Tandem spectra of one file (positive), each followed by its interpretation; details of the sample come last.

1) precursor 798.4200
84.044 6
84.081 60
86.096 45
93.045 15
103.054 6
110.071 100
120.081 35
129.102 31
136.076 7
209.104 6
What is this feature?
Small ions: 136.076 C8H10NO+, 129.102 C6H13N2O+, 120.081 C8H10N+, 110.071 C5H8N3+, 103.054 C8H7+, 93.045 C5H5N2+, 86.096 C5H12N+, 84.081 C5H10N+, 84.044 C4H6NO+. Often a marker: 120.081 (phenylalanine immonium), 110.071 (histidine immonium), 86.096 (leucine or isoleucine immonium); isomers are possible. No confident formula. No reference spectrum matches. The spectrum may be mixed. tR 16.0 min. Energy setting: 50.

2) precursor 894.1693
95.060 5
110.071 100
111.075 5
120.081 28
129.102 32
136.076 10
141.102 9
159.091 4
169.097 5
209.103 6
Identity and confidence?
Small ions: 141.102 C7H13N2O+, 136.076 C8H10NO+, 129.102 C6H13N2O+, 120.081 C8H10N+, 110.071 C5H8N3+, 95.060 C5H7N2+. Often a marker: 120.081 (phenylalanine immonium), 110.071 (histidine immonium); isomers are possible. No confident formula. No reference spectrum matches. The spectrum may be mixed. tR 16.0 min. Energy setting: 50.

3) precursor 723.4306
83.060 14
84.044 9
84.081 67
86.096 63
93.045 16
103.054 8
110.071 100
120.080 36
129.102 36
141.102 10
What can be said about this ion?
Small ions: 141.102 C7H13N2O+, 129.102 C6H13N2O+, 120.080 C8H10N+, 110.071 C5H8N3+, 103.054 C8H7+, 93.045 C5H5N2+, 86.096 C5H12N+, 84.081 C5H10N+, 84.044 C4H6NO+, 83.060 C4H7N2+. Often a marker: 120.080 (phenylalanine immonium), 110.071 (histidine immonium), 86.096 (leucine or isoleucine immonium); isomers are possible. No confident formula. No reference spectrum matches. tR 16.0 min. Energy setting: 50.

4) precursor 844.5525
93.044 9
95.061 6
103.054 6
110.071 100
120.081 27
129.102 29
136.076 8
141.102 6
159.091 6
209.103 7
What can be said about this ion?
Small ions: 159.091 C10H11N2+, 141.102 C7H13N2O+, 129.102 C6H13N2O+, 120.081 C8H10N+, 110.071 C5H8N3+, 103.054 C8H7+, 95.061 C5H7N2+, 93.044 C5H5N2+. Often a marker: 120.081 (phenylalanine immonium), 110.071 (histidine immonium); isomers are possible. No confident formula. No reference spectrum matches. The spectrum may be mixed. tR 16.0 min. Energy setting: 50.

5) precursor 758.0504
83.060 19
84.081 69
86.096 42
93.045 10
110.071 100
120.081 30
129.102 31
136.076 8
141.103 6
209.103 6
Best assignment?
Small ions: 136.076 C8H10NO+, 129.102 C6H13N2O+, 120.081 C8H10N+, 110.071 C5H8N3+, 93.045 C5H5N2+, 86.096 C5H12N+, 84.081 C5H10N+, 83.060 C4H7N2+. Often a marker: 120.081 (phenylalanine immonium), 110.071 (histidine immonium), 86.096 (leucine or isoleucine immonium); isomers are possible. No confident formula. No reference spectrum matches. The spectrum may be mixed. tR 16.0 min. Energy setting: 50.

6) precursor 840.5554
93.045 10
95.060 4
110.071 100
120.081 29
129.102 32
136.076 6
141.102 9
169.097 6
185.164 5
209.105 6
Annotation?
Small ions: 169.097 C8H13N2O2+, 141.102 C7H13N2O+, 136.076 C8H10NO+, 129.102 C6H13N2O+, 120.081 C8H10N+, 110.071 C5H8N3+, 93.045 C5H5N2+. Often a marker: 120.081 (phenylalanine immonium), 110.071 (histidine immonium); isomers are possible. No confident formula. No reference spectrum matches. The spectrum may be mixed. tR 16.0 min. Energy setting: 50.

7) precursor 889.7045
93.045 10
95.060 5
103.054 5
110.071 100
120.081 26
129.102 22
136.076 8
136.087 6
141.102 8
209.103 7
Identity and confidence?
Small ions: 141.102 C7H13N2O+, 136.076 C8H10NO+, 129.102 C6H13N2O+, 120.081 C8H10N+, 110.071 C5H8N3+, 95.060 C5H7N2+, 93.045 C5H5N2+. Often a marker: 120.081 (phenylalanine immonium), 110.071 (histidine immonium); isomers are possible. No confident formula. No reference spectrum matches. The spectrum may be mixed. tR 16.0 min. Energy setting: 50.

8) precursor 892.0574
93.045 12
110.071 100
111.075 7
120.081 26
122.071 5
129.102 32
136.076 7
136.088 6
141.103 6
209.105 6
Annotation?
Small ions: 141.103 C7H13N2O+, 136.076 C8H10NO+, 129.102 C6H13N2O+, 122.071 C6H8N3+, 120.081 C8H10N+, 110.071 C5H8N3+, 93.045 C5H5N2+. Often a marker: 120.081 (phenylalanine immonium), 110.071 (histidine immonium); isomers are possible. No confident formula. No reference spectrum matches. tR 16.0 min. Energy setting: 50.

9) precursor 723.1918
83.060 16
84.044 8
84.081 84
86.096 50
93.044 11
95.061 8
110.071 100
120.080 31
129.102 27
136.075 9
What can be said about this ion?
Small ions: 136.075 C8H10NO+, 129.102 C6H13N2O+, 120.080 C8H10N+, 110.071 C5H8N3+, 95.061 C5H7N2+, 93.044 C5H5N2+, 86.096 C5H12N+, 84.081 C5H10N+, 84.044 C4H6NO+, 83.060 C4H7N2+. Often a marker: 120.080 (phenylalanine immonium), 110.071 (histidine immonium), 86.096 (leucine or isoleucine immonium); isomers are possible. No confident formula. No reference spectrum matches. The spectrum may be mixed. tR 16.0 min. Energy setting: 50.

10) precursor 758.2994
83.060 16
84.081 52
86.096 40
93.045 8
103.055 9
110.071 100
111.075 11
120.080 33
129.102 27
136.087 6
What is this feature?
Small ions: 120.080 C8H10N+, 110.071 C5H8N3+, 93.045 C5H5N2+, 86.096 C5H12N+, 84.081 C5H10N+, 83.060 C4H7N2+. Often a marker: 120.080 (phenylalanine immonium), 110.071 (histidine immonium), 86.096 (leucine or isoleucine immonium); isomers are possible. No confident formula. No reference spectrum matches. The spectrum may be mixed. tR 16.0 min. Energy setting: 50.

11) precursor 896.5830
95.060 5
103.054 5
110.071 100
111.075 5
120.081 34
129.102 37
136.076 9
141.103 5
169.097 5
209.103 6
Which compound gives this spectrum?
Small ions: 169.097 C8H13N2O2+, 136.076 C8H10NO+, 129.102 C6H13N2O+, 120.081 C8H10N+, 110.071 C5H8N3+. Often a marker: 120.081 (phenylalanine immonium), 110.071 (histidine immonium); isomers are possible. No confident formula. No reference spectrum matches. The spectrum may be mixed. tR 16.0 min. Energy setting: 50.

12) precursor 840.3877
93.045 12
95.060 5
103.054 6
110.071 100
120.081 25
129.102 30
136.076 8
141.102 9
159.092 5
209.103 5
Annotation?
Small ions: 141.102 C7H13N2O+, 136.076 C8H10NO+, 129.102 C6H13N2O+, 120.081 C8H10N+, 110.071 C5H8N3+, 103.054 C8H7+, 95.060 C5H7N2+, 93.045 C5H5N2+. Often a marker: 120.081 (phenylalanine immonium), 110.071 (histidine immonium); isomers are possible. No confident formula. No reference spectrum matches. The spectrum may be mixed. tR 16.0 min. Energy setting: 50.

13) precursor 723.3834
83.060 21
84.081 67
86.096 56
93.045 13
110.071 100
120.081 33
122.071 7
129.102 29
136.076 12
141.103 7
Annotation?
Small ions: 129.102 C6H13N2O+, 122.071 C6H8N3+, 120.081 C8H10N+, 110.071 C5H8N3+, 93.045 C5H5N2+, 86.096 C5H12N+, 84.081 C5H10N+, 83.060 C4H7N2+. Often a marker: 120.081 (phenylalanine immonium), 110.071 (histidine immonium), 86.096 (leucine or isoleucine immonium); isomers are possible. No confident formula. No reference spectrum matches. The spectrum may be mixed. tR 16.0 min. Energy setting: 50.

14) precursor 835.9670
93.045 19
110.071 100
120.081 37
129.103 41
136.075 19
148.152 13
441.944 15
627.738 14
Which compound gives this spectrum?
Small ions: 136.075 C8H10NO+, 120.081 C8H10N+, 110.071 C5H8N3+, 93.045 C5H5N2+. Often a marker: 136.075 (tyrosine immonium), 120.081 (phenylalanine immonium), 110.071 (histidine immonium); isomers are possible. No confident formula. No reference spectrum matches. The spectrum may be mixed. tR 16.0 min. Energy setting: 50.

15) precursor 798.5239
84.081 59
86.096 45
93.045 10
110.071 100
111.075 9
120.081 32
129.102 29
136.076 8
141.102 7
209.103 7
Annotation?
Small ions: 141.102 C7H13N2O+, 136.076 C8H10NO+, 129.102 C6H13N2O+, 120.081 C8H10N+, 110.071 C5H8N3+, 93.045 C5H5N2+, 86.096 C5H12N+, 84.081 C5H10N+. Often a marker: 120.081 (phenylalanine immonium), 110.071 (histidine immonium), 86.096 (leucine or isoleucine immonium); isomers are possible. No confident formula. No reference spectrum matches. The spectrum may be mixed. tR 16.0 min. Energy setting: 50.

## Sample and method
Organism or sample type: Homo sapiens (uninfected)
Acquired on: Thermo Orbitrap Exploris 240
Material: red blood cells
Health: uninfected
Time: 12 h
Treatment: vehicle (DMSO)
Sample: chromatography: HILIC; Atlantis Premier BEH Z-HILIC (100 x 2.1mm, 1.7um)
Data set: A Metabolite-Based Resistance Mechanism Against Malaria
